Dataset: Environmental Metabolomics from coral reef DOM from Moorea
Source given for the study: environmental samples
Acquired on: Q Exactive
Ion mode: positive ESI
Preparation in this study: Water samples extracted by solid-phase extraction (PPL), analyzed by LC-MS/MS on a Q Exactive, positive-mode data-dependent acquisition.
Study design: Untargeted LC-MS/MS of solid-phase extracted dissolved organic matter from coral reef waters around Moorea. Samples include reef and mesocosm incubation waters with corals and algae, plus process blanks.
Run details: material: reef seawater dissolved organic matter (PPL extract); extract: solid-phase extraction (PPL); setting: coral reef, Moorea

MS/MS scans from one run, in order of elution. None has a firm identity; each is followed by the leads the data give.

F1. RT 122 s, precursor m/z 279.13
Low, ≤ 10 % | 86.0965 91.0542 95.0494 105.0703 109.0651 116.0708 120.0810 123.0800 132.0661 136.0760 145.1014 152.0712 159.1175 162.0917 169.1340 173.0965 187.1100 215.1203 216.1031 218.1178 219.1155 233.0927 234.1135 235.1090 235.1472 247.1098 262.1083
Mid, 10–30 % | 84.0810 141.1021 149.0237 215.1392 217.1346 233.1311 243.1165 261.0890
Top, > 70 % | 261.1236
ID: By mass alone: 169.1340 C9H17N2O+, 136.0760 C8H10NO+, 132.0661 C5H10NO3+, 120.0810 C8H10N+, 116.0708 C5H10NO2+, 109.0651 C7H9O+, 105.0703 C8H9+, 95.0494 C6H7O+, 91.0542 C7H7+, 86.0965 C5H12N+, 84.0810 C5H10N+.

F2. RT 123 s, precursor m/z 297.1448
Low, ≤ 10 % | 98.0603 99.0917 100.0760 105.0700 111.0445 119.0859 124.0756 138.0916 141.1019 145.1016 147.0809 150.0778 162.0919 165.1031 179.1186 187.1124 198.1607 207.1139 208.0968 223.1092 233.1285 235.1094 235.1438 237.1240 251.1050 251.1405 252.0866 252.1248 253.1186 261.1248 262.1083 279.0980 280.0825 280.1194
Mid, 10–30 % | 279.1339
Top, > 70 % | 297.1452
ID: By mass alone: 165.1031 C9H13N2O+, 150.0778 C6H8N5+, 145.1016 C11H13+, 138.0916 C8H12NO+, 124.0756 C7H10NO+, 119.0859 C9H11+, 111.0445 C6H7O2+, 105.0700 C8H9+, 100.0760 C5H10NO+, 99.0917 C5H11N2+, 98.0603 C5H8NO+.

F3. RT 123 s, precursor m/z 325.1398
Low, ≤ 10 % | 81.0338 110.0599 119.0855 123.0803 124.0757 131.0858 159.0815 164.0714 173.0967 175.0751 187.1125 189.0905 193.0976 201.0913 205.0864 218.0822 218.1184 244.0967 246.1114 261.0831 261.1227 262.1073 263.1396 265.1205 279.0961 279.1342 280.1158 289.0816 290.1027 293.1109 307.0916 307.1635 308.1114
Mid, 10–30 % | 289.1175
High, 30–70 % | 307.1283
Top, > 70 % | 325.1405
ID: By mass alone: 131.0858 C10H11+, 124.0757 C7H10NO+, 123.0803 C8H11O+, 119.0855 C9H11+, 110.0599 C6H8NO+, 81.0338 C5H5O+.

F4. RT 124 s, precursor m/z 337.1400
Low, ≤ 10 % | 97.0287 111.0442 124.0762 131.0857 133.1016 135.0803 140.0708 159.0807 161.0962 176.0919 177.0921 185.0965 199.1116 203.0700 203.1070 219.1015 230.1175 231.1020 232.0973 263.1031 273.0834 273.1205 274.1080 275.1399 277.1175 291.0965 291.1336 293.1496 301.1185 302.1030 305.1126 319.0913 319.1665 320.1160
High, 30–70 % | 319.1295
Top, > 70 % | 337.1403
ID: By mass alone: 133.1016 C10H13+, 111.0442 C6H7O2+.

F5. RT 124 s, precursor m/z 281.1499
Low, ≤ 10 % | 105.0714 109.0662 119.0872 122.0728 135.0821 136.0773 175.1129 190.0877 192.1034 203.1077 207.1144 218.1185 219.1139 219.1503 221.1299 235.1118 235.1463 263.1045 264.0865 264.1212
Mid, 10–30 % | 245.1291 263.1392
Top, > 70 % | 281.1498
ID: Unassigned.

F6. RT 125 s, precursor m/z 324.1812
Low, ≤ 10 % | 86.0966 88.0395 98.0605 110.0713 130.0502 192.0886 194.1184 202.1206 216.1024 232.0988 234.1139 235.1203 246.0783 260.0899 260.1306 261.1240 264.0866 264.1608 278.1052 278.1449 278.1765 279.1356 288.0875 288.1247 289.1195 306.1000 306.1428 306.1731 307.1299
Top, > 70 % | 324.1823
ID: By mass alone: 130.0502 C5H8NO3+, 110.0713 C5H8N3+, 98.0605 C5H8NO+, 88.0395 C3H6NO2+, 86.0966 C5H12N+.

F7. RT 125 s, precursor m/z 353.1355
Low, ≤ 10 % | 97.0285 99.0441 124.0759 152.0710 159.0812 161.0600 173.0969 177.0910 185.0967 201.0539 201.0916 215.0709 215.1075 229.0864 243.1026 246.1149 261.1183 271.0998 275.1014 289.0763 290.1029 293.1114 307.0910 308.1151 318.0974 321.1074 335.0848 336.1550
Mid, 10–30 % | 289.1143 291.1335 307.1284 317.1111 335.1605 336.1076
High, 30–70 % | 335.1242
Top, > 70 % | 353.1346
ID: By mass alone: 152.0710 C8H10NO2+, 124.0759 C7H10NO+, 99.0441 C5H7O2+, 97.0285 C5H5O2+.

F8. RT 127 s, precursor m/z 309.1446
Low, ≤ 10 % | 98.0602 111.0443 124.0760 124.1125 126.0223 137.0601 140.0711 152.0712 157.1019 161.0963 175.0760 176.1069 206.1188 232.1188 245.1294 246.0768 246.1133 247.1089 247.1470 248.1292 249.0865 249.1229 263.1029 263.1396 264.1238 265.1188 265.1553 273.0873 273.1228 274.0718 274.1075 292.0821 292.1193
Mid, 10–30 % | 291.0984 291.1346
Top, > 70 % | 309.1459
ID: By mass alone: 157.1019 C12H13+, 152.0712 C8H10NO2+, 140.0711 C7H10NO2+, 137.0601 C8H9O2+, 124.1125 C8H14N+, 124.0760 C7H10NO+, 111.0443 C6H7O2+, 98.0602 C5H8NO+.

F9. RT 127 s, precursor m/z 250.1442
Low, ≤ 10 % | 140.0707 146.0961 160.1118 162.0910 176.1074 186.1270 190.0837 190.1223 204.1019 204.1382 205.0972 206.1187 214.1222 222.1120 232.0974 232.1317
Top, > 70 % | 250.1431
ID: By mass alone: 160.1118 C11H14N+, 146.0961 C10H12N+, 140.0707 C7H10NO2+.

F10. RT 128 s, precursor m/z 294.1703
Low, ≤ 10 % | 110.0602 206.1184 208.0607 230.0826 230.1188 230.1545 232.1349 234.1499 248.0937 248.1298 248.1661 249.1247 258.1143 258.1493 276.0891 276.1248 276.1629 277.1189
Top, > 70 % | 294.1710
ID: By mass alone: 110.0602 C6H8NO+.

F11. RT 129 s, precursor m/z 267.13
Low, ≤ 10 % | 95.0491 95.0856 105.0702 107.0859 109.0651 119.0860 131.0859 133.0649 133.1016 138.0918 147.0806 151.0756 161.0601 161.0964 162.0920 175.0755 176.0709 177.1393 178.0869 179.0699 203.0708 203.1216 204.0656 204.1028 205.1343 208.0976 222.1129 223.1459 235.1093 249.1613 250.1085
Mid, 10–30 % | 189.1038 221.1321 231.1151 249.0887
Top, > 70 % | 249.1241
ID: Likely calcium adduct ion: CaC10H27O3S+. Estimated probability 0.51.

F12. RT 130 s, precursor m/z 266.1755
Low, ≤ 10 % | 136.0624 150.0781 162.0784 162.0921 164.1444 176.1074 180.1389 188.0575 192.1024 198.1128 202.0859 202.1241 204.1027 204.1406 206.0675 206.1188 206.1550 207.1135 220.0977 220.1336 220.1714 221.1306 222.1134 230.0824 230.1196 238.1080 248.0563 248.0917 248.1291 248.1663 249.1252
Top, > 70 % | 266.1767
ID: No confident match or formula.

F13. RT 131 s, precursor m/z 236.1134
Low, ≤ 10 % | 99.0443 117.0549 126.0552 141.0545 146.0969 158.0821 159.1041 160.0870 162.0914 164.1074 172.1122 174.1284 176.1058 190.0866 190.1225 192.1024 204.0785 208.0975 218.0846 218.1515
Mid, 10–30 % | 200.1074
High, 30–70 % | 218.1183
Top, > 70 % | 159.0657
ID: By mass alone: 159.0657 C7H11O4+.

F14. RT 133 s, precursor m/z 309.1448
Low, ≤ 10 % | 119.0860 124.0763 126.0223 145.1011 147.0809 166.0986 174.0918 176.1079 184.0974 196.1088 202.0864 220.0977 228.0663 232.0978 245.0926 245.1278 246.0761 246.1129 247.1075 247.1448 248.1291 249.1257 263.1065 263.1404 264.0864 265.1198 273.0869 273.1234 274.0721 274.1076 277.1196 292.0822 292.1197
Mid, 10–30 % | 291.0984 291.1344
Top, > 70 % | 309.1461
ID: By mass alone: 145.1011 C11H13+, 124.0763 C7H10NO+, 119.0860 C9H11+.

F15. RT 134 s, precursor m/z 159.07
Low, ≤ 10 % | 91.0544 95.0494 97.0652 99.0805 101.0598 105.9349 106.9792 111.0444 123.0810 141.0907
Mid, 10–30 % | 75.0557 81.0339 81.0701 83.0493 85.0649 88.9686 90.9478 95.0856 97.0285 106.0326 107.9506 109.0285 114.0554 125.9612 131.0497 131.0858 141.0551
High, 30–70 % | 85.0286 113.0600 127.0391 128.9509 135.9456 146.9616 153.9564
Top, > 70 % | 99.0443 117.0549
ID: Likely inorganic or metal-containing ion. This scan alone may not settle the call. Estimated probability 0.78.

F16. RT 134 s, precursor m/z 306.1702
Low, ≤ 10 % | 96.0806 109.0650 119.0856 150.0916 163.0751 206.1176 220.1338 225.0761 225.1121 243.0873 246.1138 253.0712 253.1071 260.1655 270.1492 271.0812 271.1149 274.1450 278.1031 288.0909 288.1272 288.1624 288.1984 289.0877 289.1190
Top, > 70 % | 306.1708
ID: By mass alone: 150.0916 C9H12NO+, 119.0856 C9H11+, 109.0650 C7H9O+, 96.0806 C6H10N+.
